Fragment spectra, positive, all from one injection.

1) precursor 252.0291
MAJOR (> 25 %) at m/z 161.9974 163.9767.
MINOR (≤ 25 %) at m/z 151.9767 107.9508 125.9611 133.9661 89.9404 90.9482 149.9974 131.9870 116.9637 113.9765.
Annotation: Likely inorganic or metal-containing ion. (p = 0.80). Elutes at 3.4 min.

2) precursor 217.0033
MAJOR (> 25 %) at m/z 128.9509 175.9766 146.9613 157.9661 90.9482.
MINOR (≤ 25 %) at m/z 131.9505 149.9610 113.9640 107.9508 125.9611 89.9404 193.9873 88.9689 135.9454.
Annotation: Likely inorganic or metal-containing ion. (p = 0.80). Elutes at 3.4 min.

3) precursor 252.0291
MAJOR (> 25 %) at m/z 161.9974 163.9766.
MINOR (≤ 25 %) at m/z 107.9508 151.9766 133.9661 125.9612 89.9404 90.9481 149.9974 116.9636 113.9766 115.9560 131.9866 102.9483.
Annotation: Likely inorganic or metal-containing ion. (p = 0.80). Elutes at 3.6 min.

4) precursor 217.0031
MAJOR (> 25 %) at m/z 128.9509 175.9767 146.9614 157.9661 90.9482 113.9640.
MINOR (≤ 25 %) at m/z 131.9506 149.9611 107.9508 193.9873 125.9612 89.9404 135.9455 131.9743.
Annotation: Likely inorganic or metal-containing ion. (p = 0.80). Elutes at 3.6 min.

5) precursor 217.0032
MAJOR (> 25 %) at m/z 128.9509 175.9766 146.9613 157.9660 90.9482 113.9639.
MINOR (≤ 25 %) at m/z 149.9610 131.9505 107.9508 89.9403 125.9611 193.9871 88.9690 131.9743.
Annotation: Likely inorganic or metal-containing ion. (p = 0.80). Elutes at 3.7 min.

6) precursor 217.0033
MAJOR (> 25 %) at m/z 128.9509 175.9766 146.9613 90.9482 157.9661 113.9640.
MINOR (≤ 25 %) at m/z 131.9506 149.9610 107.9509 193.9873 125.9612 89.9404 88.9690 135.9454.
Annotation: Likely inorganic or metal-containing ion. (p = 0.80). Elutes at 3.8 min.

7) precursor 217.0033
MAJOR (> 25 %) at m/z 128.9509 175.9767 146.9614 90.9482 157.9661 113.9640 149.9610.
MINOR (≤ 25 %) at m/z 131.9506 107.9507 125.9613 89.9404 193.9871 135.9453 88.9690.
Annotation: Likely inorganic or metal-containing ion. (p = 0.80). Elutes at 3.9 min.

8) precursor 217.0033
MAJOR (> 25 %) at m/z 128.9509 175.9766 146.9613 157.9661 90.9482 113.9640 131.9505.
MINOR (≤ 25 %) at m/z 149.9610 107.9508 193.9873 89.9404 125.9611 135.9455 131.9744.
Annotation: Likely inorganic or metal-containing ion. (p = 0.80). Elutes at 4.0 min.

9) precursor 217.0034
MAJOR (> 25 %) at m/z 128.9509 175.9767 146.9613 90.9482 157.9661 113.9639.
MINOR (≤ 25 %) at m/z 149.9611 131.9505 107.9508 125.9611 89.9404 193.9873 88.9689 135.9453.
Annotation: Likely inorganic or metal-containing ion. (p = 0.80). Elutes at 4.1 min.

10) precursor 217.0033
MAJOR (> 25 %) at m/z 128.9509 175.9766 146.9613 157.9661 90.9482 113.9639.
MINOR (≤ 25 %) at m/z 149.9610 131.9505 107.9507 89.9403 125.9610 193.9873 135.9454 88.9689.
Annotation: Likely inorganic or metal-containing ion. (p = 0.80). Elutes at 4.2 min.

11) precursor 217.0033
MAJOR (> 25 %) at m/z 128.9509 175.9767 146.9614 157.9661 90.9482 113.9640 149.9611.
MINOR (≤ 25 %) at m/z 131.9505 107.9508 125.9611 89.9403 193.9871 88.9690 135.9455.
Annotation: Likely inorganic or metal-containing ion. (p = 0.80). Elutes at 4.3 min.

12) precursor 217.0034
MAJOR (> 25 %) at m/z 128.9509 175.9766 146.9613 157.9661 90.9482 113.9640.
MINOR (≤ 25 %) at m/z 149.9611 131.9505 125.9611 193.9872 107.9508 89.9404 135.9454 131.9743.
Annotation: Likely inorganic or metal-containing ion. (p = 0.80). Elutes at 4.4 min.

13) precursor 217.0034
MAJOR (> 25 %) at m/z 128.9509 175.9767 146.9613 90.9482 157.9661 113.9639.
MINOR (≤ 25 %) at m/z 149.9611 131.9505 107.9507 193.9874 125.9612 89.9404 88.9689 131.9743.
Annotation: Likely inorganic or metal-containing ion. (p = 0.80). Elutes at 4.5 min.

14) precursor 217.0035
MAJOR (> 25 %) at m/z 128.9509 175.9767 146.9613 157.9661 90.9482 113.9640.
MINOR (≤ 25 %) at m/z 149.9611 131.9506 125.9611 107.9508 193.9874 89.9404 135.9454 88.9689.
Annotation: Likely inorganic or metal-containing ion. (p = 0.80). Elutes at 4.6 min.

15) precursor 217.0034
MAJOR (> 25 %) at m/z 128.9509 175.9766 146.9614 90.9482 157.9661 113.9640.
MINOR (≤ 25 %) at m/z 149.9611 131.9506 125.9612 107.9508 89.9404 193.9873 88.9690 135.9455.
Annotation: Likely inorganic or metal-containing ion. (p = 0.80). Elutes at 4.8 min.

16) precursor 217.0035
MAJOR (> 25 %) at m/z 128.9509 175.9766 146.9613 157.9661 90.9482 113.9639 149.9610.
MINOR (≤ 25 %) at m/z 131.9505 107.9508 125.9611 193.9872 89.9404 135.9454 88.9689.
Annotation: Likely inorganic or metal-containing ion. (p = 0.80). Elutes at 4.9 min.

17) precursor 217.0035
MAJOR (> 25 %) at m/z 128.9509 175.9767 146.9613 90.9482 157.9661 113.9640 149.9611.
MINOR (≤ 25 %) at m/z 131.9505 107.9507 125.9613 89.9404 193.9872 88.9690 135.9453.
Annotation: Likely inorganic or metal-containing ion. (p = 0.80). Elutes at 4.9 min.

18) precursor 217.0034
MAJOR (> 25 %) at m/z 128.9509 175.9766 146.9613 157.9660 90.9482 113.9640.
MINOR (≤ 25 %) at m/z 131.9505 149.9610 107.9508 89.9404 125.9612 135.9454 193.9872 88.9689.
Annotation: Likely inorganic or metal-containing ion. (p = 0.80). Elutes at 5.0 min.

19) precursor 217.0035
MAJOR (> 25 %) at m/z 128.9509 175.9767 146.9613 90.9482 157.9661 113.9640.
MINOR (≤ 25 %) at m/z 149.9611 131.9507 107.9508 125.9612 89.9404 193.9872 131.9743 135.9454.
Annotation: Likely inorganic or metal-containing ion. (p = 0.80). Elutes at 5.1 min.

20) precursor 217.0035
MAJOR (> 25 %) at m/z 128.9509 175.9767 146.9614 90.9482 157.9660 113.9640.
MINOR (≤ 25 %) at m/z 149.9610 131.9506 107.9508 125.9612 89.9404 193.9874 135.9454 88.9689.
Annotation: Likely inorganic or metal-containing ion. (p = 0.80). Elutes at 5.2 min.

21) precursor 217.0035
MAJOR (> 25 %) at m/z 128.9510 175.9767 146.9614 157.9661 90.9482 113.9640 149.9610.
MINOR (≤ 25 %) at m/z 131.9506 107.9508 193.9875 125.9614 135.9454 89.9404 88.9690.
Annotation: Likely inorganic or metal-containing ion. (p = 0.80). Elutes at 5.4 min.

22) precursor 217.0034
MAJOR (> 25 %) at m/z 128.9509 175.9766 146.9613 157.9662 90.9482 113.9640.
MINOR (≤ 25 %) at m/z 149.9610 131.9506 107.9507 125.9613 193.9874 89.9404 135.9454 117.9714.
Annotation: Likely inorganic or metal-containing ion. (p = 0.80). Elutes at 5.5 min.

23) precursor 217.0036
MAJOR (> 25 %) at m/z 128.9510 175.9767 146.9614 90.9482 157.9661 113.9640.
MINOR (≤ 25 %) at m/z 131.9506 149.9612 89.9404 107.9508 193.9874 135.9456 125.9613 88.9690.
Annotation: Likely inorganic or metal-containing ion. (p = 0.80). Elutes at 5.6 min.

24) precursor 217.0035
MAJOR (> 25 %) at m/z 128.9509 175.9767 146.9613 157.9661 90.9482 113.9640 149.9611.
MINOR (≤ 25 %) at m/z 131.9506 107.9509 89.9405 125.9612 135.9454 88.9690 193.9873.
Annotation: Likely inorganic or metal-containing ion. (p = 0.80). Elutes at 5.7 min.

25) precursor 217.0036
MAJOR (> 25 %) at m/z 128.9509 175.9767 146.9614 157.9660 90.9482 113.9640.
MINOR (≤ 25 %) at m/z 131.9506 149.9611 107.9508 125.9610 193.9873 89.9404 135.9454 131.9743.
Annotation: Likely inorganic or metal-containing ion. (p = 0.80). Elutes at 5.7 min.

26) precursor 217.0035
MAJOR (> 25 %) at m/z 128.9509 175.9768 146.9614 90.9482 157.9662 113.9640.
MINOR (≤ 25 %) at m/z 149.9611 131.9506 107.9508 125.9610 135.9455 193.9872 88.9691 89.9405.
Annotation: Likely inorganic or metal-containing ion. (p = 0.80). Elutes at 5.8 min.

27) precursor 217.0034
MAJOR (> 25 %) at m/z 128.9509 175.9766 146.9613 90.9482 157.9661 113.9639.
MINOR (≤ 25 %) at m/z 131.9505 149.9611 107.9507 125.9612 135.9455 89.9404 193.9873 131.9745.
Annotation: Likely inorganic or metal-containing ion. (p = 0.80). Elutes at 5.9 min.

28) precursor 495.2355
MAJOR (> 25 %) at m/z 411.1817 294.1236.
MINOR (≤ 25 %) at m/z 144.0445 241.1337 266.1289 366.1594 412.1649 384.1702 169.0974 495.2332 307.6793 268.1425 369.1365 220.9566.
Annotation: Not annotated. Elutes at 6.6 min.

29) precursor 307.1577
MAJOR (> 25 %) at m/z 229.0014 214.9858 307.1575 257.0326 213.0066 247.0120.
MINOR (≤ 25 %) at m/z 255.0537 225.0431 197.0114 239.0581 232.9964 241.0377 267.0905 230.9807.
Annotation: Unassigned. Elutes at 6.7 min.

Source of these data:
Species: Pseudomonas sp.
Acquired on: Q-Exactive
Strain: SBMP6
Project: Non-targted MS/MS Natural Product Screening of Pseudomonas strains
Tags: Natural Product Discovery, Pseudomonas, MS/MS
